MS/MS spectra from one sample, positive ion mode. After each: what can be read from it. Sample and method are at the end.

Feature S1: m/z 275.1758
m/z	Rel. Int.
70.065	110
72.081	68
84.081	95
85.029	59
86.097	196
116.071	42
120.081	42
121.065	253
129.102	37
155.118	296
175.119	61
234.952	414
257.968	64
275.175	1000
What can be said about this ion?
Ion formula probably C16H23N2O2+. Estimated probability 0.51. Eluted at 136 s.
Peak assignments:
- m/z 70.065 C4H8N+
- m/z 72.081 C4H10N+
- m/z 84.081 C5H10N+
- m/z 85.029 C4H5O2+
- m/z 86.097 C5H12N+
- m/z 116.071 C5H10NO2+
- m/z 120.081 C8H10N+
- m/z 121.065 C8H9O+
- m/z 129.102 C6H13N2O+
- m/z 155.118 C8H15N2O+
- m/z 275.175 C16H23N2O2+ precursor

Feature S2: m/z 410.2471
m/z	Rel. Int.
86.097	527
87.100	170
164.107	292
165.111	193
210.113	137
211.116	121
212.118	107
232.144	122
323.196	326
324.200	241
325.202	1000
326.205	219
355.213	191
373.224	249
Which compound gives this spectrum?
Fragments with one fitting formula: 164.107 C10H14NO+, 86.097 C5H12N+. Eluted at 138 s.

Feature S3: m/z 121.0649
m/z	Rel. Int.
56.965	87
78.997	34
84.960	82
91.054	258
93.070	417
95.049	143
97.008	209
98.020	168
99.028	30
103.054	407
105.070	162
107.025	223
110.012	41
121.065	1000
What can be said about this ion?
Ion formula C8H9O+; adduct and structure open. A better scan would help confirm this. Estimated probability 0.98. Eluted at 140 s.
Peak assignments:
- m/z 91.054 C7H7+ (loss of CH2O)
- m/z 93.070 C7H9+ (loss of CO)
- m/z 95.049 C6H7O+ (loss of C2H2)
- m/z 103.054 C8H7+ (loss of H2O)
- m/z 121.065 C8H9O+ precursor

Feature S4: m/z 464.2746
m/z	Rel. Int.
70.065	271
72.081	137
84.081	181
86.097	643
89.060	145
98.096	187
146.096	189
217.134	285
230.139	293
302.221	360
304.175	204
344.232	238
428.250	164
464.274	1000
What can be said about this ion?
Ranked ion formulas (unconfirmed): C24H38N3O6+, score 0.62. If right, neutral C24H37N3O6, [M+H]+. Assuming C24H38N3O6+: main product ions: 344.232 C20H30N3O2+, 304.175 C14H26NO6+, 230.139 C11H20NO4+, 217.134 C13H17N2O+, 146.096 C10H12N+, 98.096 C6H12N+, 86.097 C5H12N+, 84.081 C5H10N+, 72.081 C4H10N+, 70.065 C4H8N+. Losses from the precursor: C6H10O5 to 302.221. Eluted at 143 s.

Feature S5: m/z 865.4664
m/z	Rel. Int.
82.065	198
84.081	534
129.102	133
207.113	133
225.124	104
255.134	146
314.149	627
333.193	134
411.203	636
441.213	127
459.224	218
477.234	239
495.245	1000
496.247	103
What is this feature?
Fragments with one fitting formula: 129.102 C6H13N2O+, 84.081 C5H10N+, 82.065 C5H8N+. Eluted at 147 s.

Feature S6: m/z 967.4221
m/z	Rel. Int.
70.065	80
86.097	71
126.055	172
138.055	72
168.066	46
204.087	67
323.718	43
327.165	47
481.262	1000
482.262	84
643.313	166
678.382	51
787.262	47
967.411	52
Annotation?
Fragments with one fitting formula: 138.055 C7H8NO2+, 126.055 C6H8NO2+, 86.097 C5H12N+, 70.065 C4H8N+. Eluted at 152 s.

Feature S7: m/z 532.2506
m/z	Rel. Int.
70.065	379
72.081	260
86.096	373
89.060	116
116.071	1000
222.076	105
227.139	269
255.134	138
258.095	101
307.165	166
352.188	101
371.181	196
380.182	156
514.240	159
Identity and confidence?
Losses from the precursor: H2O to 514.240, C6H12O6 to 352.188. Fragments with one fitting formula: 116.071 C5H10NO2+, 89.060 C4H9O2+, 86.096 C5H12N+, 72.081 C4H10N+, 70.065 C4H8N+. Eluted at 168 s.

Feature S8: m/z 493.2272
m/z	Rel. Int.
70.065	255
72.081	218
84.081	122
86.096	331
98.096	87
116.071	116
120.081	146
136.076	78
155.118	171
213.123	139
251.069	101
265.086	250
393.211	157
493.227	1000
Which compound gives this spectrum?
Fragments with one fitting formula: 120.081 C8H10N+, 116.071 C5H10NO2+, 98.096 C6H12N+, 86.096 C5H12N+, 84.081 C5H10N+, 72.081 C4H10N+, 70.065 C4H8N+. Eluted at 176 s.

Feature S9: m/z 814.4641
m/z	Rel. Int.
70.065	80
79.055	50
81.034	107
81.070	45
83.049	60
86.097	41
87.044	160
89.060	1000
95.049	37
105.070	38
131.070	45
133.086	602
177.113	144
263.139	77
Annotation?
C34H72NO20+; most likely C34H68O20 as [M+NH4]+. No structure assigned. Estimated probability 0.72. Eluted at 180 s.
Structure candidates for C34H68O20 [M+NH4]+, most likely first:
- OCCOCCOCCOCCOCCOCCOCCOCCOCCOCCOCCOCCOCCOCCOC1OC(CO)C(O)C(O)C1O (in silico): 0.15
- other: 0.85
Peak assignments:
- m/z 79.055 C6H7+
- m/z 81.034 C5H5O+
- m/z 81.070 C6H9+
- m/z 83.049 C5H7O+
- m/z 87.044 C4H7O2+
- m/z 89.060 C4H9O2+
- m/z 131.070 C6H11O3+
- m/z 133.086 C6H13O3+
- m/z 177.113 C8H17O4+

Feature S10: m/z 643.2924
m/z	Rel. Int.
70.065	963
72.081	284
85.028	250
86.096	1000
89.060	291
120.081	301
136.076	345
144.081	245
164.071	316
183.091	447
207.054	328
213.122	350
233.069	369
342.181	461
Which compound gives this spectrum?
Fragments with one fitting formula: 144.081 C10H10N+, 136.076 C8H10NO+, 120.081 C8H10N+, 89.060 C4H9O2+, 86.096 C5H12N+, 85.028 C4H5O2+, 72.081 C4H10N+, 70.065 C4H8N+. Eluted at 184 s.

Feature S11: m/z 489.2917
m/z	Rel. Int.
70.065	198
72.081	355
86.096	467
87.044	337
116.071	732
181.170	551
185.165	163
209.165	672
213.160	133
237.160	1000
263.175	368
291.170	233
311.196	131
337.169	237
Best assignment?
Ranked ion formulas (unconfirmed): C22H41N4O8+, score 0.14. Fragments with one fitting formula: 116.071 C5H10NO2+, 87.044 C4H7O2+, 86.096 C5H12N+, 72.081 C4H10N+, 70.065 C4H8N+. Eluted at 186 s.

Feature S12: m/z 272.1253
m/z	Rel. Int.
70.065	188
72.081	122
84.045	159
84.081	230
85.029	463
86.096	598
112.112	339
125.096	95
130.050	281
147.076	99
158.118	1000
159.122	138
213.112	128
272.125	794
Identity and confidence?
Ion formula probably C14H19NNaO3+. This ion alone may not settle the call. Estimated probability 0.89. Eluted at 187 s.
Peak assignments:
- m/z 70.065 C4H8N+
- m/z 72.081 C4H10N+
- m/z 84.045 C4H6NO+
- m/z 84.081 C5H10N+
- m/z 85.029 C4H5O2+
- m/z 86.096 C5H12N+
- m/z 112.112 C7H14N+
- m/z 125.096 C8H13O+
- m/z 130.050 C5H8NO3+
- m/z 158.118 C8H16NO2+
- m/z 213.112 C12H16NNaO+•
- m/z 272.125 C14H19NNaO3+ precursor

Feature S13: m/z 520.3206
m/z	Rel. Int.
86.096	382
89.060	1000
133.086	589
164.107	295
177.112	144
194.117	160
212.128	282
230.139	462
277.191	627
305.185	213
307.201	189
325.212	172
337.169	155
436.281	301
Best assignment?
Fragments with one fitting formula: 164.107 C10H14NO+, 133.086 C6H13O3+, 89.060 C4H9O2+, 86.096 C5H12N+. Eluted at 187 s.

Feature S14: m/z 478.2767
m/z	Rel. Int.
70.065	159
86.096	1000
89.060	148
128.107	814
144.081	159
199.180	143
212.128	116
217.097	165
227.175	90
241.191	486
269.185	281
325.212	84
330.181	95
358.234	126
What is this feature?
C21H40N3O9+; most likely C21H39N3O9 as [M+H]+. No structure assigned. Estimated probability 0.87. Eluted at 198 s.
Peak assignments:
- m/z 70.065 C4H8N+
- m/z 86.096 C5H12N+
- m/z 89.060 C4H9O2+
- m/z 128.107 C7H14NO+
- m/z 144.081 C10H10N+
- m/z 199.180 C11H23N2O+
- m/z 212.128 C11H18NO3+
- m/z 217.097 C12H13N2O2+
- m/z 227.175 C12H23N2O2+
- m/z 241.191 C13H25N2O2+
- m/z 269.185 C14H25N2O3+
- m/z 325.212 C17H29N2O4+
- m/z 330.181 C18H24N3O3+
- m/z 358.234 C17H32N3O5+

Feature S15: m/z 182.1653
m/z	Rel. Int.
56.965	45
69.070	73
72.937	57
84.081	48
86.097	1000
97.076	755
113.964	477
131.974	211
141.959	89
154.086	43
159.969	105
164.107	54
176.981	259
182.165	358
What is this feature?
Fragments with one fitting formula: 97.076 C5H9N2+, 86.097 C5H12N+, 69.070 C5H9+. Eluted at 212 s.

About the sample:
Species: Homo sapiens
Mass spectrometer: Q Exactive
Study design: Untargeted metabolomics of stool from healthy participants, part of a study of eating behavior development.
Material: stool
Clinical group: healthy
Extract: ethanol-water (9:1)
Method: C18 RP-UHPLC, Q Exactive, positive mode
Data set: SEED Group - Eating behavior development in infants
